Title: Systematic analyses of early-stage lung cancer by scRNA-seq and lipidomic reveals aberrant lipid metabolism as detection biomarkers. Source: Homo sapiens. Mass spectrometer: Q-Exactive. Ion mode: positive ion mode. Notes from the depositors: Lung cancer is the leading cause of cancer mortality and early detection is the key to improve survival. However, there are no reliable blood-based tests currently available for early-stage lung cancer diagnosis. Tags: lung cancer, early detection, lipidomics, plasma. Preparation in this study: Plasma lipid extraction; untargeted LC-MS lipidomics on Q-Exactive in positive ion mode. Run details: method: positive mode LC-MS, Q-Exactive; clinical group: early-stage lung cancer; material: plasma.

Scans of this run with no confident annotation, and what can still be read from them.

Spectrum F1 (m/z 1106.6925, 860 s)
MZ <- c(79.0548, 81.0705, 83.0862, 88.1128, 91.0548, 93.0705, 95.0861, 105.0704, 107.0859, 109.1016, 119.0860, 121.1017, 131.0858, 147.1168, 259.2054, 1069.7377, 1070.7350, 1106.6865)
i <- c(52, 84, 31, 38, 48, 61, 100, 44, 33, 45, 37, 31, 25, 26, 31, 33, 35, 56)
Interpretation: Small ions: 131.0858 C10H11+, 121.1017 C9H13+, 119.0860 C9H11+, 109.1016 C8H13+, 107.0859 C8H11+, 105.0704 C8H9+, 95.0861 C7H11+, 93.0705 C7H9+, 91.0548 C7H7+, 88.1128 C5H14N+, 83.0862 C6H11+, 81.0705 C6H9+, 79.0548 C6H7+. Commonly read as 91.0548 (benzyl or tropylium), though other structures fit.

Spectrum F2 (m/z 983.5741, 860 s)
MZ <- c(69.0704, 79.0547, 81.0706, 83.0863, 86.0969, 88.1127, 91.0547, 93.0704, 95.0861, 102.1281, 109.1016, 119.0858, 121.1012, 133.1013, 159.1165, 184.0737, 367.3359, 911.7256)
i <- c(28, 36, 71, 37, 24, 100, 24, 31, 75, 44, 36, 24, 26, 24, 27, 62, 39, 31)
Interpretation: Small ions: 119.0858 C9H11+, 109.1016 C8H13+, 102.1281 C6H16N+, 95.0861 C7H11+, 93.0704 C7H9+, 91.0547 C7H7+, 88.1127 C5H14N+, 86.0969 C5H12N+, 83.0863 C6H11+, 81.0706 C6H9+, 79.0547 C6H7+, 69.0704 C5H9+. Commonly read as 91.0547 (benzyl or tropylium), though other structures fit.

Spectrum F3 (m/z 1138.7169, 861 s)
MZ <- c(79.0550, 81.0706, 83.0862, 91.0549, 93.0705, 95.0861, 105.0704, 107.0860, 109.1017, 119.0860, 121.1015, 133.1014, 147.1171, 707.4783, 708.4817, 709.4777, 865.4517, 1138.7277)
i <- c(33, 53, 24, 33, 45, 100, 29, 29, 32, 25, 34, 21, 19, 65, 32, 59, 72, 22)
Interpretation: Small ions: 147.1171 C11H15+, 133.1014 C10H13+, 121.1015 C9H13+, 119.0860 C9H11+, 109.1017 C8H13+, 107.0860 C8H11+, 105.0704 C8H9+, 95.0861 C7H11+, 93.0705 C7H9+, 91.0549 C7H7+, 83.0862 C6H11+, 81.0706 C6H9+, 79.0550 C6H7+. Commonly read as 91.0549 (benzyl or tropylium), though other structures fit.

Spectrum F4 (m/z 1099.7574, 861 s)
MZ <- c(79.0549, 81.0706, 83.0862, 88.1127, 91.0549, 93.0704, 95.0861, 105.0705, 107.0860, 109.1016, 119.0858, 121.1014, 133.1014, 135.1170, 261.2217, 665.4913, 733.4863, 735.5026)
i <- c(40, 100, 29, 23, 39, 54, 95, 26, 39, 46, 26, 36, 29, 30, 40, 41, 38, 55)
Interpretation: Small ions: 121.1014 C9H13+, 119.0858 C9H11+, 109.1016 C8H13+, 107.0860 C8H11+, 105.0705 C8H9+, 95.0861 C7H11+, 93.0704 C7H9+, 91.0549 C7H7+, 88.1127 C5H14N+, 83.0862 C6H11+, 81.0706 C6H9+, 79.0549 C6H7+. Commonly read as 91.0549 (benzyl or tropylium), though other structures fit.

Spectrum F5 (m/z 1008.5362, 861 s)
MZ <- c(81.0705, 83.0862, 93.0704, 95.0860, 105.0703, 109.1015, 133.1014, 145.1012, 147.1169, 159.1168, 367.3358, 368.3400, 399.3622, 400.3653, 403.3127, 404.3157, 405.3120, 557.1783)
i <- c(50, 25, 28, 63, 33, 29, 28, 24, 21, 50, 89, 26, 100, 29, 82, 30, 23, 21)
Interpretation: Small ions: 133.1014 C10H13+, 109.1015 C8H13+, 105.0703 C8H9+, 95.0860 C7H11+, 93.0704 C7H9+, 83.0862 C6H11+, 81.0705 C6H9+.

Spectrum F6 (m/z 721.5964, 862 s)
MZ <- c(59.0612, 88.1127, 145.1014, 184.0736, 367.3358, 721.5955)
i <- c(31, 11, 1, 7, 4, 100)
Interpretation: Ion formula C42H82NaO7+; adduct and structure open. Another ion of the same compound would help confirm this.

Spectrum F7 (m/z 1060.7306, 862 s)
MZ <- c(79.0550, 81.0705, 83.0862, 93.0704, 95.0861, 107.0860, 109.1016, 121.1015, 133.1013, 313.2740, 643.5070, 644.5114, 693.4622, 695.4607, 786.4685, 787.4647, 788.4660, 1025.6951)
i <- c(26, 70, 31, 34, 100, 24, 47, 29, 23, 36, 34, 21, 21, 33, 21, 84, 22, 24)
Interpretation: Mass differences fit H2O + NH3 to 1025.6951. Small ions: 121.1015 C9H13+, 109.1016 C8H13+, 107.0860 C8H11+, 95.0861 C7H11+, 93.0704 C7H9+, 83.0862 C6H11+, 81.0705 C6H9+, 79.0550 C6H7+.

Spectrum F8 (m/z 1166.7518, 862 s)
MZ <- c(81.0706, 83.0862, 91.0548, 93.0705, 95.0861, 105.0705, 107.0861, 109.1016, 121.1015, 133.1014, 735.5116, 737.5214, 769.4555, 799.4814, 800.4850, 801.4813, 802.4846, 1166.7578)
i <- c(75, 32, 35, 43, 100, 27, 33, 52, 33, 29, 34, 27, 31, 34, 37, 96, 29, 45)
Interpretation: Small ions: 133.1014 C10H13+, 121.1015 C9H13+, 109.1016 C8H13+, 107.0861 C8H11+, 105.0705 C8H9+, 95.0861 C7H11+, 93.0705 C7H9+, 91.0548 C7H7+, 83.0862 C6H11+, 81.0706 C6H9+. Commonly read as 91.0548 (benzyl or tropylium), though other structures fit.

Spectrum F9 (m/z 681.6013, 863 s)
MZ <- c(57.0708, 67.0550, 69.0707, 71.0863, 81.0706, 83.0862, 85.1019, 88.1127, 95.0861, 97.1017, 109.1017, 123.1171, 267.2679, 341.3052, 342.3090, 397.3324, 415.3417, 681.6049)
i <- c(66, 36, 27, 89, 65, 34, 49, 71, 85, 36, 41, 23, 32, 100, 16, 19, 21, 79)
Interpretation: Tentative composition C42H81O6+. A better scan would help confirm this. Estimated probability 0.72.
Annotated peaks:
  681.6049 C42H81O6+ (precursor)
  415.3417 C24H47O5+
  397.3324 C24H45O4+
  341.3052 C21H41O3+
  267.2679 C18H35O+
  123.1171 C9H15+
  109.1017 C8H13+
  97.1017 C7H13+
  95.0861 C7H11+
  85.1019 C6H13+
  83.0862 C6H11+
  81.0706 C6H9+
  71.0863 C5H11+
  69.0707 C5H9+
  67.0550 C5H7+
  57.0708 C4H9+

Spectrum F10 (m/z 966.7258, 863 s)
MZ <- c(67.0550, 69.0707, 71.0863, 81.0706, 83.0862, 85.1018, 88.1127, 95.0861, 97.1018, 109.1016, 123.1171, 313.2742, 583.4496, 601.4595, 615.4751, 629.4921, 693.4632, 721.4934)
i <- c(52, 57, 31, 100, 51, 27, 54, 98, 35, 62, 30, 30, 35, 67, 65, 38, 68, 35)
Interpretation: Small ions: 123.1171 C9H15+, 109.1016 C8H13+, 97.1018 C7H13+, 95.0861 C7H11+, 88.1127 C5H14N+, 85.1018 C6H13+, 83.0862 C6H11+, 81.0706 C6H9+, 71.0863 C5H11+, 69.0707 C5H9+, 67.0550 C5H7+.

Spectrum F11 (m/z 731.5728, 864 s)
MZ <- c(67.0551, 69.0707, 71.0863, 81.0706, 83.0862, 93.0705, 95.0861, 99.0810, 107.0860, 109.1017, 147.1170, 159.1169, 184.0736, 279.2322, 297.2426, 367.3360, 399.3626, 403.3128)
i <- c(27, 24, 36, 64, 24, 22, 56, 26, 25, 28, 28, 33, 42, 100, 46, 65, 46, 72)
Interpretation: Small ions: 109.1017 C8H13+, 107.0860 C8H11+, 95.0861 C7H11+, 93.0705 C7H9+, 83.0862 C6H11+, 81.0706 C6H9+, 71.0863 C5H11+, 69.0707 C5H9+, 67.0551 C5H7+. Tentative formulas, best first: C45H80O5P+ 0.13.

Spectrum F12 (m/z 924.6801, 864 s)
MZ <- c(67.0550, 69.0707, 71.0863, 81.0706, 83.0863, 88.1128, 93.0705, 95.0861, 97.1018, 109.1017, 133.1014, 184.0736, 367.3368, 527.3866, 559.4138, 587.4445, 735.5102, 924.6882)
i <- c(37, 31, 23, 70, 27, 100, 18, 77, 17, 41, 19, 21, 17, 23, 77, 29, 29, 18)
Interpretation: Probably PC O-46:7, C54H96NO7P, as [M+Na]+. Another ion of the same compound would help confirm this. Estimated probability 0.77.
Annotated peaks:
  924.6882 C54H96NNaO7P+ (precursor)
  735.5102 C44H73NaO5P+
  133.1014 C10H13+
  109.1017 C8H13+
  97.1018 C7H13+
  95.0861 C7H11+
  93.0705 C7H9+
  88.1128 C5H14N+
  83.0863 C6H11+
  81.0706 C6H9+
  71.0863 C5H11+
  69.0707 C5H9+
  67.0550 C5H7+

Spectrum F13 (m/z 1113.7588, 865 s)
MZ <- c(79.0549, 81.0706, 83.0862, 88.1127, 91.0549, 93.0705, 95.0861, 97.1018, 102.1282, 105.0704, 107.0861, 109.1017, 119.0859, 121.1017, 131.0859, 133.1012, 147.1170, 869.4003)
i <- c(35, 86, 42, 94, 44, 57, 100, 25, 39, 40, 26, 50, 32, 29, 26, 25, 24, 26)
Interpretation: Small ions: 131.0859 C10H11+, 121.1017 C9H13+, 119.0859 C9H11+, 109.1017 C8H13+, 107.0861 C8H11+, 105.0704 C8H9+, 102.1282 C6H16N+, 97.1018 C7H13+, 95.0861 C7H11+, 93.0705 C7H9+, 91.0549 C7H7+, 88.1127 C5H14N+, 83.0862 C6H11+, 81.0706 C6H9+, 79.0549 C6H7+. Commonly read as 91.0549 (benzyl or tropylium), though other structures fit.

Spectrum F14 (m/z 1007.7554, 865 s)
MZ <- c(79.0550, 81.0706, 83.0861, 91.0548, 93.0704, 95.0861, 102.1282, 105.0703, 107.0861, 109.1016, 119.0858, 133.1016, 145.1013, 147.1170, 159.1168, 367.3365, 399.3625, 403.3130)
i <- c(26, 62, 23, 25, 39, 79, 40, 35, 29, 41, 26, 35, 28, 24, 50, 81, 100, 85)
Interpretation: Small ions: 133.1016 C10H13+, 119.0858 C9H11+, 109.1016 C8H13+, 107.0861 C8H11+, 105.0703 C8H9+, 102.1282 C6H16N+, 95.0861 C7H11+, 93.0704 C7H9+, 91.0548 C7H7+, 83.0861 C6H11+, 81.0706 C6H9+, 79.0550 C6H7+. Commonly read as 91.0548 (benzyl or tropylium), though other structures fit.

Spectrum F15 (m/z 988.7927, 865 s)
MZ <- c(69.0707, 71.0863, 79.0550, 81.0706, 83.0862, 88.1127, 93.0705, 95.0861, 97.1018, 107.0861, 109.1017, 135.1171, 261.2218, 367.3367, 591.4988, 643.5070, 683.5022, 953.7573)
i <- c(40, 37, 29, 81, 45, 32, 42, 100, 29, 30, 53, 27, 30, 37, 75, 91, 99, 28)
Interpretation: Mass differences fit H2O + NH3 to 953.7573. Small ions: 135.1171 C10H15+, 109.1017 C8H13+, 107.0861 C8H11+, 97.1018 C7H13+, 95.0861 C7H11+, 93.0705 C7H9+, 88.1127 C5H14N+, 83.0862 C6H11+, 81.0706 C6H9+, 79.0550 C6H7+, 71.0863 C5H11+, 69.0707 C5H9+.

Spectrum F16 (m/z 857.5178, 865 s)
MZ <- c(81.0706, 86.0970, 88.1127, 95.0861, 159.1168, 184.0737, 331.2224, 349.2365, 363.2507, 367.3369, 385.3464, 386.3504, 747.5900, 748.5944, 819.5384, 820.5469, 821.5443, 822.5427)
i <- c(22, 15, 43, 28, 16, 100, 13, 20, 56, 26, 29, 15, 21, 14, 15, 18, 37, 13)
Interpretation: Mass differences fit HCl to 821.5443. Small ions: 95.0861 C7H11+, 88.1127 C5H14N+, 86.0970 C5H12N+, 81.0706 C6H9+.

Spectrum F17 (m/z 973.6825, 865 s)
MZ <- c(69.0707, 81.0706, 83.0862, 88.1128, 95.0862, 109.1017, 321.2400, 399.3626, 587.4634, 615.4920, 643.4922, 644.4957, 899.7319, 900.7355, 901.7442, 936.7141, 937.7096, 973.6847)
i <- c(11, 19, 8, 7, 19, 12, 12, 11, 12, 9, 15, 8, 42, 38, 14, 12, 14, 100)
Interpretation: Mass differences fit HCl to 937.7096. Small ions: 109.1017 C8H13+, 95.0862 C7H11+, 88.1128 C5H14N+, 83.0862 C6H11+, 81.0706 C6H9+, 69.0707 C5H9+.

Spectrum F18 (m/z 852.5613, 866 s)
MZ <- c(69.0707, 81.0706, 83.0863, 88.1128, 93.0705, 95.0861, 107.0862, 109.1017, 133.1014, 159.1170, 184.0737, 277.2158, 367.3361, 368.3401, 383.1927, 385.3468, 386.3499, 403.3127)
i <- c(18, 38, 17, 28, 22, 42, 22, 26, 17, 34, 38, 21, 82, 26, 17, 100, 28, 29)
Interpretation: Small ions: 133.1014 C10H13+, 109.1017 C8H13+, 107.0862 C8H11+, 95.0861 C7H11+, 93.0705 C7H9+, 88.1128 C5H14N+, 83.0863 C6H11+, 81.0706 C6H9+, 69.0707 C5H9+.

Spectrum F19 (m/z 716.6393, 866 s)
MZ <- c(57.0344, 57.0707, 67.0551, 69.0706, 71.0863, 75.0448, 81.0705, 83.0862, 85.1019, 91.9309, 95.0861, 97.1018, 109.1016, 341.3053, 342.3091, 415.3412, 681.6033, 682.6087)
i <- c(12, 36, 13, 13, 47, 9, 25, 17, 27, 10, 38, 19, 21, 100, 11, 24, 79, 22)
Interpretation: [M+NH4]+ of C42H82O7; a weak lead is CCCCCCCCCCCCCCCCCC(=O)OCC(O)COCC(CO)OC(=O)CCCCCCCCCCCCCCCCC or something close to it. Estimated probability 0.53.
Annotated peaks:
  681.6033 C42H81O6+
  415.3412 C24H47O5+
  341.3053 C21H41O3+
  109.1016 C8H13+
  97.1018 C7H13+
  95.0861 C7H11+
  85.1019 C6H13+
  83.0862 C6H11+
  81.0705 C6H9+
  75.0448 C3H7O2+
  71.0863 C5H11+
  69.0706 C5H9+
  67.0551 C5H7+
  57.0707 C4H9+
  57.0344 C3H5O+
Structure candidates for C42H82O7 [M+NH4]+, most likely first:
  9% CCCCCCCCCCCCCCCCCC(=O)OCC(O)COCC(O)COC(=O)CCCCCCCCCCCCCCCCC
  7% CCCCCCCCCCCCCCCCCC(=O)OCC(COCC(O)CO)OC(=O)CCCCCCCCCCCCCCCCC
  5% CCCCCCCCCCCCCCCCCC(=O)OCC(O)COCC(CO)OC(=O)CCCCCCCCCCCCCCCCC
  3% CCCCCCCCCCCCCCCCCC(=O)OC(CO)COCC(CO)OC(=O)CCCCCCCCCCCCCCCCC
  76% not listed

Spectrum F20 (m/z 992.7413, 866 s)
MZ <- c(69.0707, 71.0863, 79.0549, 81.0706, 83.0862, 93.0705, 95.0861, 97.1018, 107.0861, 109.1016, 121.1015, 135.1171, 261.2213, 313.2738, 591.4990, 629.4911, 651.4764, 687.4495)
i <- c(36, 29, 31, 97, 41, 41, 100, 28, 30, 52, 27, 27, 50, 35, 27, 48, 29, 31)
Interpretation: Small ions: 135.1171 C10H15+, 121.1015 C9H13+, 109.1016 C8H13+, 107.0861 C8H11+, 97.1018 C7H13+, 95.0861 C7H11+, 93.0705 C7H9+, 83.0862 C6H11+, 81.0706 C6H9+, 79.0549 C6H7+, 71.0863 C5H11+, 69.0707 C5H9+.

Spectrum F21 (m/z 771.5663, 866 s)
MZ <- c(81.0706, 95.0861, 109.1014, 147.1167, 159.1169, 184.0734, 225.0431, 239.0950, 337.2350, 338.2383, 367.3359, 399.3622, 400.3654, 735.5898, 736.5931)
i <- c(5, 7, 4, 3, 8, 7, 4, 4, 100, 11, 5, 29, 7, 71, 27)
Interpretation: Mass differences fit HCl to 735.5898. Small ions: 95.0861 C7H11+.

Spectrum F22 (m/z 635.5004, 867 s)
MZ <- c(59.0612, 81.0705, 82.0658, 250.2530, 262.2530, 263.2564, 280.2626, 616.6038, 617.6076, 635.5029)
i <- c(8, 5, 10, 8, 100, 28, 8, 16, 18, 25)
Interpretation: Ion formula C37H72KO5+; adduct and structure open. Another ion of the same compound would help confirm this. Much of the strong signal is not assigned to this ion.

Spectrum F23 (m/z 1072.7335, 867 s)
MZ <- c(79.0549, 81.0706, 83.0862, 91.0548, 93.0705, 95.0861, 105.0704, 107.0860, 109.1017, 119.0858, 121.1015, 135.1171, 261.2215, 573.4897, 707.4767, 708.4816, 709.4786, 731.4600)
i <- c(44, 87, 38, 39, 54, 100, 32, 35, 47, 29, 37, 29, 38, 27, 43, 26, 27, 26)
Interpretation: Small ions: 135.1171 C10H15+, 121.1015 C9H13+, 119.0858 C9H11+, 109.1017 C8H13+, 107.0860 C8H11+, 105.0704 C8H9+, 95.0861 C7H11+, 93.0705 C7H9+, 91.0548 C7H7+, 83.0862 C6H11+, 81.0706 C6H9+, 79.0549 C6H7+. Commonly read as 91.0548 (benzyl or tropylium), though other structures fit.

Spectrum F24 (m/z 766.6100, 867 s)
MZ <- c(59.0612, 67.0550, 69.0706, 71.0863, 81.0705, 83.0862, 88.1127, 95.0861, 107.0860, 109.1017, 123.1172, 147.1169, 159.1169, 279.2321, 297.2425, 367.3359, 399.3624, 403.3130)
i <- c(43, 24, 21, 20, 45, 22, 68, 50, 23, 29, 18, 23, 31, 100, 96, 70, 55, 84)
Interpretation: Small ions: 123.1172 C9H15+, 109.1017 C8H13+, 107.0860 C8H11+, 95.0861 C7H11+, 88.1127 C5H14N+, 83.0862 C6H11+, 81.0705 C6H9+, 71.0863 C5H11+, 69.0706 C5H9+, 67.0550 C5H7+, 59.0612 C2H7N2+.

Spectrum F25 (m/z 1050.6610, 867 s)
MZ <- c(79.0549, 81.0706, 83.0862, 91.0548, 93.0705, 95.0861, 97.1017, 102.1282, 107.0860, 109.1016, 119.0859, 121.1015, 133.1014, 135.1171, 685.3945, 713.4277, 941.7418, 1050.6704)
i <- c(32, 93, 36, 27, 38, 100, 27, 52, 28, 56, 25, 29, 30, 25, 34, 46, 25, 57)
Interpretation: Small ions: 135.1171 C10H15+, 133.1014 C10H13+, 121.1015 C9H13+, 119.0859 C9H11+, 109.1016 C8H13+, 107.0860 C8H11+, 102.1282 C6H16N+, 97.1017 C7H13+, 95.0861 C7H11+, 93.0705 C7H9+, 91.0548 C7H7+, 83.0862 C6H11+, 81.0706 C6H9+, 79.0549 C6H7+. Commonly read as 91.0548 (benzyl or tropylium), though other structures fit.
